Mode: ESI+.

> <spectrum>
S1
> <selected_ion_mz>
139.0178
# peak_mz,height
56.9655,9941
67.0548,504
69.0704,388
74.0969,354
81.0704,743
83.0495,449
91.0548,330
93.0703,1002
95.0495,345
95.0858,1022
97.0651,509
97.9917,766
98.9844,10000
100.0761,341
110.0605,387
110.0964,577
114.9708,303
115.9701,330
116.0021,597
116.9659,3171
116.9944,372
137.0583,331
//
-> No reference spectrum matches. No formula scored well. It comes off at 586 s.

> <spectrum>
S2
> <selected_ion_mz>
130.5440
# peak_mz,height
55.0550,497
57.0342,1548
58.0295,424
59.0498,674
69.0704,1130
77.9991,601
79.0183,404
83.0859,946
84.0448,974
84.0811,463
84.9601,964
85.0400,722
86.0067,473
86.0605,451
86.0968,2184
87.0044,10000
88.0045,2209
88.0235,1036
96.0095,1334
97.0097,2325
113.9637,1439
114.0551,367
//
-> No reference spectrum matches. No formula scored well. It comes off at 584 s.

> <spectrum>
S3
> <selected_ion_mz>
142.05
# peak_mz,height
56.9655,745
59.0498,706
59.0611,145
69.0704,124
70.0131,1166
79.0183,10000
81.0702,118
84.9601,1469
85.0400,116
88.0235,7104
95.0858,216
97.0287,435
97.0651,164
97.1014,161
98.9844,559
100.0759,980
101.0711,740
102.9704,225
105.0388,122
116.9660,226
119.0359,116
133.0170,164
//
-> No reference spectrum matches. No formula scored well. Fragments with one fitting formula: 79.0183 C5H3O+, 59.0498 C3H7O+. It comes off at 583 s.

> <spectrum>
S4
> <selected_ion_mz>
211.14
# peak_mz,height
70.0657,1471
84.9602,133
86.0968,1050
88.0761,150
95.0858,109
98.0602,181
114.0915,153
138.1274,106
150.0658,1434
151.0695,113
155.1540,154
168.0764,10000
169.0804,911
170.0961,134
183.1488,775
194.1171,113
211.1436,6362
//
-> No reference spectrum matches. No formula scored well. It comes off at 589 s.

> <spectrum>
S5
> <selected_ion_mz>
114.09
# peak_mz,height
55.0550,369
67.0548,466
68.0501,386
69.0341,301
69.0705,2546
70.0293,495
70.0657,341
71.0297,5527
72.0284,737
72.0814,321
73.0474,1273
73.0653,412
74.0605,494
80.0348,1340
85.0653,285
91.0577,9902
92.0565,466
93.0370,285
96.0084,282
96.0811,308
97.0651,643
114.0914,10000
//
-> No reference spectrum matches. No formula scored well. Fragments with one fitting formula: 97.0651 C6H9O+, 69.0705 C5H9+. It comes off at 589 s.

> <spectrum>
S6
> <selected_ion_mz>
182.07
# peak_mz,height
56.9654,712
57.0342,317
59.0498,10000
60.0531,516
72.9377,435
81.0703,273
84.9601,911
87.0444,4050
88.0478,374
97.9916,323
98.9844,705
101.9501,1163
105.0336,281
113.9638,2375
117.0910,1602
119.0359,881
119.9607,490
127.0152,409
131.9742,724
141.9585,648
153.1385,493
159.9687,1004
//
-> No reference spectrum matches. No formula scored well. Fragments with one fitting formula: 117.0910 C6H13O2+, 87.0444 C4H7O2+, 59.0498 C3H7O+. It comes off at 584 s.

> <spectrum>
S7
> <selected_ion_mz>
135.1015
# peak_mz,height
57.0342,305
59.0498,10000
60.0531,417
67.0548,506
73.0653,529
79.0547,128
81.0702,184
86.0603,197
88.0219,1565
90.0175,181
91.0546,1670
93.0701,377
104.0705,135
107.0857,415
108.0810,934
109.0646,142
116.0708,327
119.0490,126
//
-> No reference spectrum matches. No formula scored well. Fragments with one fitting formula: 73.0653 C4H9O+, 59.0498 C3H7O+. It comes off at 586 s.

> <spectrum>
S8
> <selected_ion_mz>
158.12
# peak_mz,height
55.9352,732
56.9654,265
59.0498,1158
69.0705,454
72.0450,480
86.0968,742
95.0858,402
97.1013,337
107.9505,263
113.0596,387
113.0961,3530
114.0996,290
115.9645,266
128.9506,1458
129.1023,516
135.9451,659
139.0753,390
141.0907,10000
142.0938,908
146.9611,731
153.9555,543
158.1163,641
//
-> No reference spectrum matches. No formula scored well. Fragments with one fitting formula: 59.0498 C3H7O+. It comes off at 595 s.

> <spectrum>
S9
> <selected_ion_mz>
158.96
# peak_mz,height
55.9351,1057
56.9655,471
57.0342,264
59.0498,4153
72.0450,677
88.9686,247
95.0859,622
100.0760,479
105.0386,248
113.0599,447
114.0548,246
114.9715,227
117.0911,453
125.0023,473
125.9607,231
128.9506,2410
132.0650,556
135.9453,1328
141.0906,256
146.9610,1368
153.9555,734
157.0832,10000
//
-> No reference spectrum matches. No formula scored well. It comes off at 587 s.

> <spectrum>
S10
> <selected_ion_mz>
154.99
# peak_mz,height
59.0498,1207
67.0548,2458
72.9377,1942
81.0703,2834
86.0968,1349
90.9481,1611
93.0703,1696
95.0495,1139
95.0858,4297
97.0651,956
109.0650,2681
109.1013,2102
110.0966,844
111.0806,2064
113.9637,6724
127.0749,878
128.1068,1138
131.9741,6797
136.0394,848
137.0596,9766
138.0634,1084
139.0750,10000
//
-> Probably not a sample metabolite as such: iron adduct ion, FeC4H7N2O+. A better scan would help confirm this. Confidence 0.93. It comes off at 584 s.

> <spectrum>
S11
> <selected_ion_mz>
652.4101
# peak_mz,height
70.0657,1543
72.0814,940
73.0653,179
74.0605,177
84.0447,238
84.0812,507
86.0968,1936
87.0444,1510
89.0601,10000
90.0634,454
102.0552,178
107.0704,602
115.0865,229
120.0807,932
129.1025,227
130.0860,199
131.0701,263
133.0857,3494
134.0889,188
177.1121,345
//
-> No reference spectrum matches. No formula scored well. Fragments with one fitting formula: 89.0601 C4H9O2+, 86.0968 C5H12N+, 70.0657 C4H8N+. It comes off at 589 s.

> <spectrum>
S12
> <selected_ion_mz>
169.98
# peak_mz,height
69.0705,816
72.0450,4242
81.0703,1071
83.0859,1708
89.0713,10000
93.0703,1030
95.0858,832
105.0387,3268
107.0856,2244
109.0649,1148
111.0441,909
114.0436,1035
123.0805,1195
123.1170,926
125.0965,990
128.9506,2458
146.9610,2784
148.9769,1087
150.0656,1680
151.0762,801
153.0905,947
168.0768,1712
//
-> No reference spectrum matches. No formula scored well. It comes off at 604 s.

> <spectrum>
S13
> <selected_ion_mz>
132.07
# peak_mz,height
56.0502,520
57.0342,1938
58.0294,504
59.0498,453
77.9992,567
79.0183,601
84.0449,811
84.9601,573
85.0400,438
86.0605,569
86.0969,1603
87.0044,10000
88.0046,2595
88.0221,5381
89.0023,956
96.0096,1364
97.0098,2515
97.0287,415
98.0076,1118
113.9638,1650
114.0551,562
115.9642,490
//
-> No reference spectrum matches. No formula scored well. It comes off at 588 s.

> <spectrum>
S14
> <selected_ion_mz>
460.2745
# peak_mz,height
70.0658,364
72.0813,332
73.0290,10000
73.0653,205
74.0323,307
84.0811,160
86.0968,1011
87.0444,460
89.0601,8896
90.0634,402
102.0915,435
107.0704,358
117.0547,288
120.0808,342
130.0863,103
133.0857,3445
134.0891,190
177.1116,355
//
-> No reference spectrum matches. No formula scored well. Fragments with one fitting formula: 89.0601 C4H9O2+, 86.0968 C5H12N+, 73.0290 C3H5O2+. It comes off at 598 s.

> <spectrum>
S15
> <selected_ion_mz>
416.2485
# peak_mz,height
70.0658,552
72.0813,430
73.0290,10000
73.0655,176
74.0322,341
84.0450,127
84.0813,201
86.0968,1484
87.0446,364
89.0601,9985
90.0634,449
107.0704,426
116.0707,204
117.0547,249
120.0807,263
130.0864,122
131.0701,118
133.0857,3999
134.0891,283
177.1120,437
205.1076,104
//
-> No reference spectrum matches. No formula scored well. Fragments with one fitting formula: 89.0601 C4H9O2+, 86.0968 C5H12N+, 73.0290 C3H5O2+. It comes off at 590 s.

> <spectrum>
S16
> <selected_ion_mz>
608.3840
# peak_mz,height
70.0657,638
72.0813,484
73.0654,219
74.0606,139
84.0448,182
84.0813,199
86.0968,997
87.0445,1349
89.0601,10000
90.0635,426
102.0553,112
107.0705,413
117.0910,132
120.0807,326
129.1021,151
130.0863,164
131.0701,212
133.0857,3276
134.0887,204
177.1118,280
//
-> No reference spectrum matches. No formula scored well. Fragments with one fitting formula: 89.0601 C4H9O2+, 87.0445 C4H7O2+, 86.0968 C5H12N+. It comes off at 583 s.

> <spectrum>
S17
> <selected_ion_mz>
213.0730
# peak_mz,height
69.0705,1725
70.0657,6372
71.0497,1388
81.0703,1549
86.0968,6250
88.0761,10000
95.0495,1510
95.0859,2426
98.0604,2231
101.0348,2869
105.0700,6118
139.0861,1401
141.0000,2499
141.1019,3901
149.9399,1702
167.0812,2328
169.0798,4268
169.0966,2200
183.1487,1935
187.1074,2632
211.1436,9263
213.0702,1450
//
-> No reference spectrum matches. No formula scored well. Fragments with one fitting formula: 81.0703 C6H9+, 71.0497 C4H7O+, 69.0705 C5H9+. It comes off at 588 s.

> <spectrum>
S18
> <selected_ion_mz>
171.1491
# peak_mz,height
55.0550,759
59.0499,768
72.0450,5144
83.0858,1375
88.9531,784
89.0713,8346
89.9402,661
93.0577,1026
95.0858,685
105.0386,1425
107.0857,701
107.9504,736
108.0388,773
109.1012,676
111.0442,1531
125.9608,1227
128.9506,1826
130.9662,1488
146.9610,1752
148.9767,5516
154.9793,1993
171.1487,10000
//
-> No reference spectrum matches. No formula scored well. Fragments with one fitting formula: 89.0713 C3H9N2O+, 83.0858 C6H11+, 72.0450 C3H6NO+. It comes off at 590 s.

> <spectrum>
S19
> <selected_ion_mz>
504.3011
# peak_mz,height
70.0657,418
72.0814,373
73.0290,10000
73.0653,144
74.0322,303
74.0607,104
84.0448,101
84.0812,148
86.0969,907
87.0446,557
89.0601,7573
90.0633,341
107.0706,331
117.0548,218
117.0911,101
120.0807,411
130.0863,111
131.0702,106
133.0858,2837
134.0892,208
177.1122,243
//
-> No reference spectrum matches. No formula scored well. Fragments with one fitting formula: 133.0858 C6H13O3+, 89.0601 C4H9O2+, 73.0290 C3H5O2+. It comes off at 605 s.

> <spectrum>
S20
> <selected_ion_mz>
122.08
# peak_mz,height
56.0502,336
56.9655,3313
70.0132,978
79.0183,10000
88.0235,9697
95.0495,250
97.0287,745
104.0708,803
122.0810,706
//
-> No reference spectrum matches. No formula scored well. Fragments with one fitting formula: 104.0708 C4H10NO2+. It comes off at 584 s.

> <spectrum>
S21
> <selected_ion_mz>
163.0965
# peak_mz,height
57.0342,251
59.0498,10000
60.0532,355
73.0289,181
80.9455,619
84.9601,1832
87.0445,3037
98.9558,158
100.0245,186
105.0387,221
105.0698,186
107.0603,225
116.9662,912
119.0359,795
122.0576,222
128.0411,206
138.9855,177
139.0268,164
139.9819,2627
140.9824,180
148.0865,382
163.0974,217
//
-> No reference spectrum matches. No formula scored well. Fragments with one fitting formula: 87.0445 C4H7O2+, 59.0498 C3H7O+. It comes off at 600 s.

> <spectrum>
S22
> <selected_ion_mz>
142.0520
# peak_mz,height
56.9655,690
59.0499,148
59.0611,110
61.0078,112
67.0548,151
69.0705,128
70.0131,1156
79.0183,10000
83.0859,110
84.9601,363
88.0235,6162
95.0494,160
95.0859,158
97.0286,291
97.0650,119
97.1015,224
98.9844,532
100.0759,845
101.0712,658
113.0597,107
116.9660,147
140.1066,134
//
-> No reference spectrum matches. No formula scored well. Fragments with one fitting formula: 79.0183 C5H3O+. It comes off at 595 s.

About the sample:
Organism: Nostoc punctiforme
Instrument: Q Exactive
Preparation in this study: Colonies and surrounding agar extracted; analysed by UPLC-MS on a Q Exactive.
Run details: extract: colony and surrounding agar; strain: ATCC 29133 (PCC 73102); genotype: pks2 knockout; medium: BG11 agar (with nitrogen)
Dataset: Nostoc punctiforme ATCC 29133
Repository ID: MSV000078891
